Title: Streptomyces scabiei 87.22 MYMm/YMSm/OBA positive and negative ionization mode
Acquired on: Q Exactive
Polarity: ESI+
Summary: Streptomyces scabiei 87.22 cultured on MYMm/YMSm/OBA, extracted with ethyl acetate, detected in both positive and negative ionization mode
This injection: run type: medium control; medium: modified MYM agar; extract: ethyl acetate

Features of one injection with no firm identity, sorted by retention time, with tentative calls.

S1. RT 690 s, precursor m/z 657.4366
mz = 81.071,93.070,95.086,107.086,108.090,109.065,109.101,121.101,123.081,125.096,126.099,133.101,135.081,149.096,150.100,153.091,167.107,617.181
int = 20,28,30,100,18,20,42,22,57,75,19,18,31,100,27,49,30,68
assignment = C6H9+,C7H9+,C7H11+,C8H11+,-,C7H9O+,C8H13+,C9H13+,C8H11O+,C8H13O+,-,C10H13+,C9H11O+,C10H13O+,-,C9H13O2+,C10H15O2+,-
-> Tentatively C=CC=CCCC1OC2CCC3(C)OC4C(O)CC5(C)OC(CCC=C(C)C(C)=CC=O)C(C)CC5OC4CC3OC2CCC1(C)O or a related isomer (C39H60O8, [M+H]+).
Possible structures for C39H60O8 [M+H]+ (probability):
- C=CC=CCCC1OC2CCC3(C)OC4C(O)CC5(C)OC(CCC=C(C)C(C)=CC=O)C(C)CC5OC4CC3OC2CCC1(C)O, p=15%
- C=CC=CCCC1CC(C)(O)CC2OC3CC4OC5CC(C)C(CCC=C(C)C(C)=CC=O)OC5(C)CC(O)C4OC3(C)CCC2O1, p=10%
- not listed, p=75%

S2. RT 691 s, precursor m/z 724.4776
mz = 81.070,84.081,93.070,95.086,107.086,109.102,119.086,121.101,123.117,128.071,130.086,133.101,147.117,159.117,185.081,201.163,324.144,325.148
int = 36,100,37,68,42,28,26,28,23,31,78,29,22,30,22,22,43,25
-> Formula candidates: C43H66NO8+ (92% of fragment height). The first would be C43H65NO8 as [M+H]+. Assuming C43H66NO8+: main product ions: 324.144 C16H22NO6+, 201.163 C15H21+, 185.081 C9H13O4+, 159.117 C12H15+, 147.117 C11H15+, 133.101 C10H13+, 130.086 C6H12NO2+, 128.071 C6H10NO2+, 123.117 C9H15+, 121.101 C9H13+, 119.086 C9H11+, 109.102 C8H13+, 107.086 C8H11+, 95.086 C7H11+, 93.070 C7H9+, 84.081 C5H10N+, 81.070 C6H9+.

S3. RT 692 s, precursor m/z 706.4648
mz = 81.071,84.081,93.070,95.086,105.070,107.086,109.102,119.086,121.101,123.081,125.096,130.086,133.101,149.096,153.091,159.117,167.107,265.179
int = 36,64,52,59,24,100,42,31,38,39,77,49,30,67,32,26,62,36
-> By mass alone: 159.117 C12H15+, 149.096 C10H13O+, 133.101 C10H13+, 130.086 C6H12NO2+, 125.096 C8H13O+, 123.081 C8H11O+, 121.101 C9H13+, 119.086 C9H11+, 109.102 C8H13+, 107.086 C8H11+, 105.070 C8H9+, 95.086 C7H11+, 93.070 C7H9+, 84.081 C5H10N+. Commonly read as 84.081 (lysine or pipecolate immonium), though other structures fit.

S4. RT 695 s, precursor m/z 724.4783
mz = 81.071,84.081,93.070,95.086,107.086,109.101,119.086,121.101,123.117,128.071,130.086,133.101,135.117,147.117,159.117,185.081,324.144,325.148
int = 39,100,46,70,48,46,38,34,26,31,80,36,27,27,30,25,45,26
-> Formula candidates: C43H66NO8+ (91% of fragment height). The first would be C43H65NO8 as [M+H]+. Assuming C43H66NO8+: peaks explained: 324.144 C16H22NO6+, 185.081 C9H13O4+, 159.117 C12H15+, 147.117 C11H15+, 135.117 C10H15+, 133.101 C10H13+, 130.086 C6H12NO2+, 128.071 C6H10NO2+, 123.117 C9H15+, 121.101 C9H13+, 119.086 C9H11+, 109.101 C8H13+, 107.086 C8H11+, 95.086 C7H11+, 93.070 C7H9+, 84.081 C5H10N+, 81.071 C6H9+.

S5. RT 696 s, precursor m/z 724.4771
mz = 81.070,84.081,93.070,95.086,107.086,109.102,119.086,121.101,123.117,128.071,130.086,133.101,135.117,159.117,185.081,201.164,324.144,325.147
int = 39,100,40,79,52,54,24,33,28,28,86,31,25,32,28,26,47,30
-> Formula candidates: C43H66NO8+ (100% of fragment height). By mass alone: 159.117 C12H15+, 135.117 C10H15+, 133.101 C10H13+, 130.086 C6H12NO2+, 128.071 C6H10NO2+, 123.117 C9H15+, 121.101 C9H13+, 119.086 C9H11+, 109.102 C8H13+, 107.086 C8H11+, 95.086 C7H11+, 93.070 C7H9+, 84.081 C5H10N+, 81.070 C6H9+. Commonly read as 84.081 (lysine or pipecolate immonium), though other structures fit.

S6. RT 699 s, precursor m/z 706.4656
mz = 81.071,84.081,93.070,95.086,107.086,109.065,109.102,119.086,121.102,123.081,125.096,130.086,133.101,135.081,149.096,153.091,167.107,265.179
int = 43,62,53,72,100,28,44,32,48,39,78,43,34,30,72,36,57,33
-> Formula candidates: C36H69NO10P+ (91% of fragment height). Assuming C36H69NO10P+: fragments: 265.179 C16H25O3+, 167.107 C10H15O2+, 153.091 C9H13O2+, 149.096 C10H13O+, 135.081 C9H11O+, 133.101 C10H13+, 130.086 C6H12NO2+, 125.096 C8H13O+, 123.081 C8H11O+, 121.102 C9H13+, 119.086 C9H11+, 109.102 C8H13+, 109.065 C7H9O+, 107.086 C8H11+, 95.086 C7H11+, 93.070 C7H9+, 84.081 C5H10N+, 81.071 C6H9+.

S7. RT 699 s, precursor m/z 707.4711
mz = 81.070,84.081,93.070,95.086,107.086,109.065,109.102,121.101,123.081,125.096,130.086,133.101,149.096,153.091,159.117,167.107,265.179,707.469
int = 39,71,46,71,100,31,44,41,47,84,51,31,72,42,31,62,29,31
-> By mass alone: 159.117 C12H15+, 149.096 C10H13O+, 133.101 C10H13+, 130.086 C6H12NO2+, 125.096 C8H13O+, 123.081 C8H11O+, 121.101 C9H13+, 109.102 C8H13+, 109.065 C7H9O+, 107.086 C8H11+, 95.086 C7H11+, 93.070 C7H9+, 84.081 C5H10N+, 81.070 C6H9+. Commonly read as 84.081 (lysine or pipecolate immonium), though other structures fit.

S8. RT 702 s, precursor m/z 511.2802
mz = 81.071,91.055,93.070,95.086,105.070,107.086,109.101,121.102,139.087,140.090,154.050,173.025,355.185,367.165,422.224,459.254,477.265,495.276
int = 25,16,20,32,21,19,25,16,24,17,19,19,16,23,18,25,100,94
assignment = C6H9+,C7H7+,C7H9+,C7H11+,C8H9+,C8H11+,C8H13+,C9H13+,C7H11N2O+,-,C7H8NO3+,-,-,C21H23N2O4+ loss of C8H16O2,-,-,-,-
-> C29H39N2O6+; most likely C29H38N2O6 as [M+H]+. No structure assigned. A better scan would help confirm this.

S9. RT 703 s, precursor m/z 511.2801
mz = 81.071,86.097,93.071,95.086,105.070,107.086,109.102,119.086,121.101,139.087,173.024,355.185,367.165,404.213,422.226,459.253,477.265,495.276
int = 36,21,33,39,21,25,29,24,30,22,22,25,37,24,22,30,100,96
assignment = C6H9+,C5H12N+,C7H9+,C7H11+,C8H9+,C8H11+,C8H13+,C9H11+,C9H13+,C7H11N2O+,-,-,C21H23N2O4+ loss of C8H16O2,-,-,-,-,-
-> C29H39N2O6+; most likely C29H38N2O6 as [M+H]+. No structure assigned. A better scan would help confirm this.

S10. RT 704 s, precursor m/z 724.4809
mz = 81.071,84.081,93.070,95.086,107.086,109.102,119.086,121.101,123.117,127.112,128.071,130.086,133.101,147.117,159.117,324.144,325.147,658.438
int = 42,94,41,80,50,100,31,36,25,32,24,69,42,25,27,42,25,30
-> By mass alone: 159.117 C12H15+, 147.117 C11H15+, 133.101 C10H13+, 130.086 C6H12NO2+, 128.071 C6H10NO2+, 127.112 C8H15O+, 123.117 C9H15+, 121.101 C9H13+, 119.086 C9H11+, 109.102 C8H13+, 107.086 C8H11+, 95.086 C7H11+, 93.070 C7H9+, 84.081 C5H10N+. Commonly read as 84.081 (lysine or pipecolate immonium), though other structures fit.

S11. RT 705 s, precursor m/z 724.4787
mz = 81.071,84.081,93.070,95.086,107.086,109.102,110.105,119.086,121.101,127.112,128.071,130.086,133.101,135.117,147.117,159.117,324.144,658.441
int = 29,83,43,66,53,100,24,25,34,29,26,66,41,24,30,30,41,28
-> Formula candidates: C43H66NO8+ (87% of fragment height). The first would be C43H65NO8 as [M+H]+. Assuming C43H66NO8+: assigned ions: 324.144 C16H22NO6+, 159.117 C12H15+, 147.117 C11H15+, 135.117 C10H15+, 133.101 C10H13+, 130.086 C6H12NO2+, 128.071 C6H10NO2+, 127.112 C8H15O+, 121.101 C9H13+, 119.086 C9H11+, 109.102 C8H13+, 107.086 C8H11+, 95.086 C7H11+, 93.070 C7H9+, 84.081 C5H10N+, 81.071 C6H9+.

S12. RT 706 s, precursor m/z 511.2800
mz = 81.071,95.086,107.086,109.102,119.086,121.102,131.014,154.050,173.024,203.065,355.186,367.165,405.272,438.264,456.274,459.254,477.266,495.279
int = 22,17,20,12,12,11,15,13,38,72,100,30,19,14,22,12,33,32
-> C29H39N2O6+; most likely C29H38N2O6 as [M+H]+. No structure assigned.

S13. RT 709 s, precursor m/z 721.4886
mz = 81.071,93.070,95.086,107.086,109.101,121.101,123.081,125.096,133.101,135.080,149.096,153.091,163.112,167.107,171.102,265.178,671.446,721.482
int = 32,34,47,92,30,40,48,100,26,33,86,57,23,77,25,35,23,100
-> Formula candidates: C41H69O10+ (84% of fragment height). The first would be C41H68O10 as [M+H]+. Assuming C41H69O10+: fragment formulas: 171.102 C9H15O3+, 167.107 C10H15O2+, 163.112 C11H15O+, 153.091 C9H13O2+, 149.096 C10H13O+, 135.080 C9H11O+, 133.101 C10H13+, 125.096 C8H13O+, 123.081 C8H11O+, 121.101 C9H13+, 109.101 C8H13+, 107.086 C8H11+, 95.086 C7H11+, 93.070 C7H9+, 81.071 C6H9+.

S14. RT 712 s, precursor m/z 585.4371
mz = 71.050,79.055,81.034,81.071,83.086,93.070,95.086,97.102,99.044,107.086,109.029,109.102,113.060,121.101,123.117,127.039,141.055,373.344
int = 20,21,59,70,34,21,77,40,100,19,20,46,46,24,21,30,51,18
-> Formula candidates: C33H61O8+ (93% of fragment height); C34H57N4O4+ (96% of fragment height). By mass alone: 141.055 C7H9O3+, 127.039 C6H7O3+, 123.117 C9H15+, 121.101 C9H13+, 113.060 C6H9O2+, 109.102 C8H13+, 109.029 C6H5O2+, 107.086 C8H11+, 99.044 C5H7O2+, 97.102 C7H13+, 95.086 C7H11+, 93.070 C7H9+, 83.086 C6H11+, 81.071 C6H9+, 81.034 C5H5O+, 79.055 C6H7+.

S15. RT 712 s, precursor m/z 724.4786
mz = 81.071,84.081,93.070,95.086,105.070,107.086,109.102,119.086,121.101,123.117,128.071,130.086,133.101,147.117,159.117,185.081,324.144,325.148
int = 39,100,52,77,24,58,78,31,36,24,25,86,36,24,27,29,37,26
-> Formula candidates: C43H66NO8+ (91% of fragment height). The first would be C43H65NO8 as [M+H]+. Assuming C43H66NO8+: main product ions: 324.144 C16H22NO6+, 185.081 C9H13O4+, 159.117 C12H15+, 147.117 C11H15+, 133.101 C10H13+, 130.086 C6H12NO2+, 128.071 C6H10NO2+, 123.117 C9H15+, 121.101 C9H13+, 119.086 C9H11+, 109.102 C8H13+, 107.086 C8H11+, 105.070 C8H9+, 95.086 C7H11+, 93.070 C7H9+, 84.081 C5H10N+, 81.071 C6H9+.

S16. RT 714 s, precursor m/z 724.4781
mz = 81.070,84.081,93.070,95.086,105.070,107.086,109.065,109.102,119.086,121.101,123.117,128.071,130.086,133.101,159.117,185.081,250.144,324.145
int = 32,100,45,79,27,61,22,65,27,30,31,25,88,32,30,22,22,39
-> Formula candidates: C43H66NO8+ (96% of fragment height). The first would be C43H65NO8 as [M+H]+. Assuming C43H66NO8+: main product ions: 324.145 C16H22NO6+, 250.144 C14H20NO3+, 185.081 C9H13O4+, 159.117 C12H15+, 133.101 C10H13+, 130.086 C6H12NO2+, 128.071 C6H10NO2+, 123.117 C9H15+, 121.101 C9H13+, 119.086 C9H11+, 109.102 C8H13+, 109.065 C7H9O+, 107.086 C8H11+, 105.070 C8H9+, 95.086 C7H11+, 93.070 C7H9+, 84.081 C5H10N+, 81.070 C6H9+.

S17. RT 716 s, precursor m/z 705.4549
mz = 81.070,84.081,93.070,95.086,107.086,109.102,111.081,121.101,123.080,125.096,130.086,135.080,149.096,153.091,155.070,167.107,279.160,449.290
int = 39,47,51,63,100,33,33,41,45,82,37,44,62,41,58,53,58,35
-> By mass alone: 155.070 C8H11O3+, 149.096 C10H13O+, 135.080 C9H11O+, 130.086 C6H12NO2+, 125.096 C8H13O+, 123.080 C8H11O+, 121.101 C9H13+, 111.081 C7H11O+, 109.102 C8H13+, 107.086 C8H11+, 95.086 C7H11+, 93.070 C7H9+, 84.081 C5H10N+, 81.070 C6H9+. Commonly read as 84.081 (lysine or pipecolate immonium), though other structures fit.

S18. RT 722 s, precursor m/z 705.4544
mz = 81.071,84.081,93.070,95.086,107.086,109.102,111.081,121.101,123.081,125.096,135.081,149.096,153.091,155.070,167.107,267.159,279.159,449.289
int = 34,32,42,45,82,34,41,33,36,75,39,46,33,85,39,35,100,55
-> By mass alone: 155.070 C8H11O3+, 149.096 C10H13O+, 135.081 C9H11O+, 125.096 C8H13O+, 123.081 C8H11O+, 121.101 C9H13+, 111.081 C7H11O+, 109.102 C8H13+, 107.086 C8H11+, 95.086 C7H11+, 93.070 C7H9+, 84.081 C5H10N+, 81.071 C6H9+. Commonly read as 84.081 (lysine or pipecolate immonium), though other structures fit.

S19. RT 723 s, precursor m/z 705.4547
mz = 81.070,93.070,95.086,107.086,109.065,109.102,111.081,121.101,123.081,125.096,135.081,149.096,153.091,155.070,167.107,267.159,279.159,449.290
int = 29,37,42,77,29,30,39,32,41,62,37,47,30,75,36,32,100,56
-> By mass alone: 155.070 C8H11O3+, 149.096 C10H13O+, 135.081 C9H11O+, 125.096 C8H13O+, 123.081 C8H11O+, 121.101 C9H13+, 111.081 C7H11O+, 109.102 C8H13+, 109.065 C7H9O+, 107.086 C8H11+, 95.086 C7H11+, 93.070 C7H9+, 81.070 C6H9+.

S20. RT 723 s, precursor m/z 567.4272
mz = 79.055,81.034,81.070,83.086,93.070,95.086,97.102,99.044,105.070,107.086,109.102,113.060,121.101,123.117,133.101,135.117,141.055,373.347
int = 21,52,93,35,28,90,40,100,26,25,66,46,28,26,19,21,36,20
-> By mass alone: 141.055 C7H9O3+, 135.117 C10H15+, 133.101 C10H13+, 123.117 C9H15+, 121.101 C9H13+, 113.060 C6H9O2+, 109.102 C8H13+, 107.086 C8H11+, 105.070 C8H9+, 99.044 C5H7O2+, 97.102 C7H13+, 95.086 C7H11+, 93.070 C7H9+, 83.086 C6H11+, 81.070 C6H9+, 79.055 C6H7+.

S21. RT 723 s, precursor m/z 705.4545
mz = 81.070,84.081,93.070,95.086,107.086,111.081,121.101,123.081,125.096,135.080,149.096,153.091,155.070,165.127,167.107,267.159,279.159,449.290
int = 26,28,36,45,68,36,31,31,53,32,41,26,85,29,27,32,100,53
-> By mass alone: 165.127 C11H17O+, 155.070 C8H11O3+, 149.096 C10H13O+, 135.080 C9H11O+, 125.096 C8H13O+, 123.081 C8H11O+, 121.101 C9H13+, 111.081 C7H11O+, 107.086 C8H11+, 95.086 C7H11+, 93.070 C7H9+, 84.081 C5H10N+, 81.070 C6H9+. Commonly read as 84.081 (lysine or pipecolate immonium), though other structures fit.

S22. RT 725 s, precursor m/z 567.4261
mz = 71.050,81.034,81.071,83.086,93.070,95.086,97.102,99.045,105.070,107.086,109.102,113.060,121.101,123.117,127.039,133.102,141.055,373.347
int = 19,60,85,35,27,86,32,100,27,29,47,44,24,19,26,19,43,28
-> By mass alone: 141.055 C7H9O3+, 133.102 C10H13+, 127.039 C6H7O3+, 123.117 C9H15+, 121.101 C9H13+, 113.060 C6H9O2+, 109.102 C8H13+, 107.086 C8H11+, 105.070 C8H9+, 99.045 C5H7O2+, 97.102 C7H13+, 95.086 C7H11+, 93.070 C7H9+.

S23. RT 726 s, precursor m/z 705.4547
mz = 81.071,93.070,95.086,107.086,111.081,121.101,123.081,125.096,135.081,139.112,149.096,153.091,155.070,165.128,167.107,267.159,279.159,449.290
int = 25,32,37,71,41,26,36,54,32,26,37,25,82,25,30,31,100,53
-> By mass alone: 165.128 C11H17O+, 155.070 C8H11O3+, 153.091 C9H13O2+, 149.096 C10H13O+, 139.112 C9H15O+, 135.081 C9H11O+, 125.096 C8H13O+, 123.081 C8H11O+, 121.101 C9H13+, 111.081 C7H11O+, 107.086 C8H11+, 95.086 C7H11+, 93.070 C7H9+.

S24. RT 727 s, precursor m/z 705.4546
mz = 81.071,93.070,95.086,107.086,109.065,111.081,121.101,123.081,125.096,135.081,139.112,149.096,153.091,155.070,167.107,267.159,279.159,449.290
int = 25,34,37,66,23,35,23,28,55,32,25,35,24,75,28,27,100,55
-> By mass alone: 155.070 C8H11O3+, 149.096 C10H13O+, 139.112 C9H15O+, 135.081 C9H11O+, 125.096 C8H13O+, 123.081 C8H11O+, 121.101 C9H13+, 111.081 C7H11O+, 109.065 C7H9O+, 107.086 C8H11+, 95.086 C7H11+, 93.070 C7H9+.

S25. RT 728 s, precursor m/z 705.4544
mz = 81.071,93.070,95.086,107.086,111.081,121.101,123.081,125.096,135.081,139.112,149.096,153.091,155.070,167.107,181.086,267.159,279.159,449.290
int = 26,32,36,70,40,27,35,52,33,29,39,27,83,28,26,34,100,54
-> By mass alone: 155.070 C8H11O3+, 149.096 C10H13O+, 139.112 C9H15O+, 135.081 C9H11O+, 125.096 C8H13O+, 123.081 C8H11O+, 121.101 C9H13+, 111.081 C7H11O+, 107.086 C8H11+, 95.086 C7H11+, 93.070 C7H9+, 81.071 C6H9+.
